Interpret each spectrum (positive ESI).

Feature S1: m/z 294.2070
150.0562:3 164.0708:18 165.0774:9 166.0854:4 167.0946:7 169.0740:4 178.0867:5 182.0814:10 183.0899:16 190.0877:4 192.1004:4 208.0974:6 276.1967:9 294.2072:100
C17H28NO3+; most likely C17H27NO3 as [M+H]+. No structure assigned. (p = 0.74). Retention time: 483 s.
Peak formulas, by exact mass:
164.0708 C9H10NO2+
166.0854 C9H12NO2+
167.0946 C9H13NO2+•
169.0740 C8H11NO3+•
178.0867 C10H12NO2+
182.0814 C9H12NO3+
183.0899 C9H13NO3+•
208.0974 C11H14NO3+ loss of C6H14
276.1967 C17H26NO2+ loss of H2O
294.2072 precursor

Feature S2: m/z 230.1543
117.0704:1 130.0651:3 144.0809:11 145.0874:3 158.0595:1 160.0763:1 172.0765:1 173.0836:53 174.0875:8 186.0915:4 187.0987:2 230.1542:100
[M+H]+ of C15H19NO; best candidate, uncertain: 3-Methyl-2-pentyl-1H-quinolin-4-one, CCCCCc1[nH]c2ccccc2c(=O)c1C. (p = 0.62). Retention time: 467 s.
Candidates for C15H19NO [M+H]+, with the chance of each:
3-Methyl-2-pentyl-1H-quinolin-4-one, CCCCCc1[nH]c2ccccc2c(=O)c1C, p=62%
1-Methyl-2-pentyl-4(1H)-quinolinone, CCCCCc1cc(=O)c2ccccc2n1C, p=4%
2-methyl-3-pentyl-1H-quinolin-4-one, CCCCCc1c(C)[nH]c2ccccc2c1=O, p=4%
none of these, p=30%
Peak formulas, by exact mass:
130.0651 C9H8N+
144.0809 C10H10N+ loss of C5H10O
173.0836 C11H11NO+•
186.0915 C12H12NO+ loss of C3H8
230.1542 precursor

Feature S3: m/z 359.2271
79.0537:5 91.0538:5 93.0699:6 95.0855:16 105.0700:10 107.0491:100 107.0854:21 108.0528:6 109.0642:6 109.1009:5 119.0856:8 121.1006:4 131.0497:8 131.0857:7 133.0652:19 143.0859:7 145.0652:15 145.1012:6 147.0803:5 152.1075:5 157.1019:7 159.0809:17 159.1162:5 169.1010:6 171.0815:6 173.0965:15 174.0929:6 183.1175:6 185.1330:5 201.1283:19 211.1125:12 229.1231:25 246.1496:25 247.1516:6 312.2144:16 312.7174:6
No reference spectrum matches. No formula scored well. Low-mass fragments fit 145.1012 C11H13+, 143.0859 C11H11+, 131.0857 C10H11+, 119.0856 C9H11+, 107.0854 C8H11+, 107.0491 C7H7O+, 105.0700 C8H9+, 95.0855 C7H11+, 93.0699 C7H9+, 91.0538 C7H7+. Retention time: 492 s.

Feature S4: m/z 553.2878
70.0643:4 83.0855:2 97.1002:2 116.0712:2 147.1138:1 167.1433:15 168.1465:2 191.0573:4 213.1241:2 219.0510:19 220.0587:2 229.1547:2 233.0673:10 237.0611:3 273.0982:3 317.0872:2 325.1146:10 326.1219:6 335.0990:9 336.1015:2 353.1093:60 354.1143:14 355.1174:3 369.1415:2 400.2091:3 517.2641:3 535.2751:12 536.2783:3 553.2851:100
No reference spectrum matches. Candidate ion formulas, none certain: C26H41N4O9+ (80% of fragment height). Low-mass fragments fit 167.1433 C11H19O+. Retention time: 472 s.

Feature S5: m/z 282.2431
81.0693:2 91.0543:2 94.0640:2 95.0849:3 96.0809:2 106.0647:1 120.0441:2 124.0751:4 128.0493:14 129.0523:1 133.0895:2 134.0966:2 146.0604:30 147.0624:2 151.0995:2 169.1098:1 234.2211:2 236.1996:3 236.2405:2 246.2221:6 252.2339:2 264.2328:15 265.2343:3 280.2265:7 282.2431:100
Ion formula C17H32NO2+; adduct and structure open. Retention time: 457 s.

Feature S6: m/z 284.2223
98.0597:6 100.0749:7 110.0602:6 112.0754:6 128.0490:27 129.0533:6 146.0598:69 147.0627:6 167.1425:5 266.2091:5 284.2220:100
Best ion formula, uncertain: C16H30NO3+. This ion alone may not settle the call. Retention time: 438 s.

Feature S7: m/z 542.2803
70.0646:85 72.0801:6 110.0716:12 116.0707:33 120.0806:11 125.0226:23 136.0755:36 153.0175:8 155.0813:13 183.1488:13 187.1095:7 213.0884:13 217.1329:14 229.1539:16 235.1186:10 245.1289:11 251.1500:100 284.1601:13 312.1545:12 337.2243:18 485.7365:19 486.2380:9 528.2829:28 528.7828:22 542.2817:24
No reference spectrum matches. No formula scored well. Low-mass fragments fit 155.0813 C7H11N2O2+, 136.0755 C8H10NO+, 120.0806 C8H10N+, 116.0707 C5H10NO2+, 110.0716 C5H8N3+, 70.0646 C4H8N+. Often a marker: 136.0755 (tyrosine immonium), 70.0646 (proline immonium); isomers are possible. Retention time: 475 s.

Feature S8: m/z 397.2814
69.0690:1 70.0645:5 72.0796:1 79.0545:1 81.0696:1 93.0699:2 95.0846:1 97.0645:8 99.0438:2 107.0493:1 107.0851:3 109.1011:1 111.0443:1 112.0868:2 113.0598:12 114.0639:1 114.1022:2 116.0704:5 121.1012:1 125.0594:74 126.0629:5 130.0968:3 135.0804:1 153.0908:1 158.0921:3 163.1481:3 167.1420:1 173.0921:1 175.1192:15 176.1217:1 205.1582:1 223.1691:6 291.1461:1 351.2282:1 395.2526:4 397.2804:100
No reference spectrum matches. Candidate ion formulas, none certain: C20H37N4O4+ (84% of fragment height). Low-mass fragments fit 125.0594 C7H9O2+, 116.0704 C5H10NO2+, 113.0598 C6H9O2+, 97.0645 C6H9O+, 70.0645 C4H8N+. Retention time: 504 s.

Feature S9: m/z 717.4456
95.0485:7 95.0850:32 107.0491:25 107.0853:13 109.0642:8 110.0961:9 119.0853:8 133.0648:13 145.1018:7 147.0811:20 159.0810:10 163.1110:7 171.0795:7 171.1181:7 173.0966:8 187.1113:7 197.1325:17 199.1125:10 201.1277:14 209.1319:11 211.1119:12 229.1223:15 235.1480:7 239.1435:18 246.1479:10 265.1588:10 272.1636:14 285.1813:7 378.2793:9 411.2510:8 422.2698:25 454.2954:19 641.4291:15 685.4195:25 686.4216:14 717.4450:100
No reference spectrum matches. No formula scored well. Mass differences fit CH4O to 685.4195. Low-mass fragments fit 119.0853 C9H11+, 110.0961 C7H12N+, 107.0853 C8H11+, 107.0491 C7H7O+, 95.0850 C7H11+. Retention time: 502 s.

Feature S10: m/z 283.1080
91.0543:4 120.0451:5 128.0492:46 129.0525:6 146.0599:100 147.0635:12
C16H15N2O3+; most likely C16H14N2O3 as [M+H]+. No structure assigned. (p = 0.87). Retention time: 446 s.
Peak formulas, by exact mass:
120.0451 C7H6NO+
128.0492 C9H6N+
146.0599 C9H8NO+

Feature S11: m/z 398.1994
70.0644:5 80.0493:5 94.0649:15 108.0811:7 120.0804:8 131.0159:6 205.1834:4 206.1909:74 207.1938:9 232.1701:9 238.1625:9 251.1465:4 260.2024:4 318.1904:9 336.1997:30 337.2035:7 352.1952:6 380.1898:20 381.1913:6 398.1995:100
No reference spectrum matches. Candidate ion formulas, none certain: C20H32NO5S+ (71% of fragment height). Assuming C20H32NO5S+: peaks explained: 380.1898 C20H30NO4S+, 352.1952 C19H30NO3S+, 336.1997 C19H30NO2S+, 251.1465 C15H23OS+, 238.1625 C14H24NS+, 232.1701 C15H22NO+, 206.1909 C14H24N+, 131.0159 C5H7O2S+, 120.0804 C8H10N+, 108.0811 C7H10N+, 94.0649 C6H8N+, 80.0493 C5H6N+, 70.0644 C4H8N+. Retention time: 435 s.

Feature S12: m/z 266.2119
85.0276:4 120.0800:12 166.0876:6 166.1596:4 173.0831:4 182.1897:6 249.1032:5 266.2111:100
Best ion formula, uncertain: C16H28NO2+. (p = 0.53). Retention time: 462 s.
Peak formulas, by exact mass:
85.0276 C4H5O2+
120.0800 C8H10N+
166.1596 C11H20N+
182.1897 C12H24N+ loss of C4H4O2
266.2111 precursor

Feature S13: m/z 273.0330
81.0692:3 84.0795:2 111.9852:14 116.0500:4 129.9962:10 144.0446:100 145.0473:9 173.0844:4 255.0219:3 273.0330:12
Likely Indolokine A5, O=C(O)c1csc(C(=O)c2c[nH]c3ccccc23)n1 (C13H8N2O3S, [M+H]+). (p = 0.74). Retention time: 450 s.
Candidates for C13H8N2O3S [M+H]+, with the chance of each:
Indolokine A5, O=C(O)c1csc(C(=O)c2c[nH]c3ccccc23)n1, p=74%
1H-indole-3-carbonyl 1,3-thiazole-4-carboxylate, O=C(OC(=O)c1c[nH]c2ccccc12)c1cscn1, p=3%
none of these, p=23%
Peak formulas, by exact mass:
111.9852 C4H2NOS+
116.0500 C8H6N+ (*c1c[nH]c2ccccc12)
129.9962 C4H4NO2S+ (*c1nc(C(=O)O)cs1)
144.0446 C9H6NO+ (*C(=O)c1c[nH]c2ccccc12)
273.0330 precursor

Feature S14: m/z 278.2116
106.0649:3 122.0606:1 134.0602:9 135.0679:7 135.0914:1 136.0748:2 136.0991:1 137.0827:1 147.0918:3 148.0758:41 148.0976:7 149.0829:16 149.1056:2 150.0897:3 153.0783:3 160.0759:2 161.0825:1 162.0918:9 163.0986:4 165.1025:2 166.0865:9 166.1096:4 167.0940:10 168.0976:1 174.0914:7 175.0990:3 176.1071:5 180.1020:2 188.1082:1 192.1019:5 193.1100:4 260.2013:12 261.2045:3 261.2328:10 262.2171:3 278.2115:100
C17H28NO2+; most likely C17H27NO2 as [M+H]+. No structure assigned. (p = 0.84). Retention time: 503 s.
Peak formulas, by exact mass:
106.0649 C7H8N+
134.0602 C8H8NO+
135.0679 C8H9NO+•
136.0748 C8H10NO+
148.0758 C9H10NO+
149.0829 C9H11NO+•
162.0918 C10H12NO+
166.0865 C9H12NO2+
167.0940 C9H13NO2+•
176.1071 C11H14NO+
180.1020 C10H14NO2+ loss of C7H14
192.1019 C11H14NO2+ loss of C6H14
260.2013 C17H26NO+ loss of H2O
278.2115 precursor

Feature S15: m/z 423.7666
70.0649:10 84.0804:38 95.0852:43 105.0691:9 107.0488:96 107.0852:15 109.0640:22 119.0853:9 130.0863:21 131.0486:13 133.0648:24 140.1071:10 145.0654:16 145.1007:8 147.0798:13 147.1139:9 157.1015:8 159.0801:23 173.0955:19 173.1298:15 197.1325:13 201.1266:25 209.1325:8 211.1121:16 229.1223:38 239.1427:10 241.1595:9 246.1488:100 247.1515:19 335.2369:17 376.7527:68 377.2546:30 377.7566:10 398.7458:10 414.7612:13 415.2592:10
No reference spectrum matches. No formula scored well. Low-mass fragments fit 157.1015 C12H13+, 145.1007 C11H13+, 140.1071 C8H14NO+, 130.0863 C6H12NO2+, 119.0853 C9H11+, 107.0852 C8H11+, 107.0488 C7H7O+, 95.0852 C7H11+, 84.0804 C5H10N+, 70.0649 C4H8N+. Often a marker: 84.0804 (lysine or pipecolate immonium); isomers are possible. Retention time: 470 s.

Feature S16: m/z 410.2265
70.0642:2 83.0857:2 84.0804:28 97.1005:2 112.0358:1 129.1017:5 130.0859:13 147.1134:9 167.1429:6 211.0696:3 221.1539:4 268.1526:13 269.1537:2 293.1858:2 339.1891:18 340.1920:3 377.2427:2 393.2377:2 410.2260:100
Best ion formula, uncertain: C18H33N3NaO6+. (p = 0.58). Retention time: 434 s.
Peak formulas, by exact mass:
70.0642 C4H8N+
83.0857 C6H11+
84.0804 C5H10N+
97.1005 C7H13+
129.1017 C6H13N2O+
130.0859 C6H12NO2+
147.1134 C6H15N2O2+
167.1429 C11H19O+
211.0696 C7H12N2NaO4+
221.1539 C14H21O2+
268.1526 C12H23NNaO4+
293.1858 C16H25N2O3+
339.1891 C15H28N2NaO5+ loss of C3H5NO
410.2260 precursor

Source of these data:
Organism or sample type: Burkholderia thailandensis
Mass spectrometer: impact II
Preparation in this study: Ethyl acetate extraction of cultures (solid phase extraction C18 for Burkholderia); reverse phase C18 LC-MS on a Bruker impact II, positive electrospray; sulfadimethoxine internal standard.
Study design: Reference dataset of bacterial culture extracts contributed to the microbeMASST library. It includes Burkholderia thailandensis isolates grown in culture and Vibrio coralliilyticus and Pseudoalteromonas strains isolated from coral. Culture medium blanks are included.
Material: bacterial culture extract
Keywords: microbeMAAST, Burkholderia, Virbrio
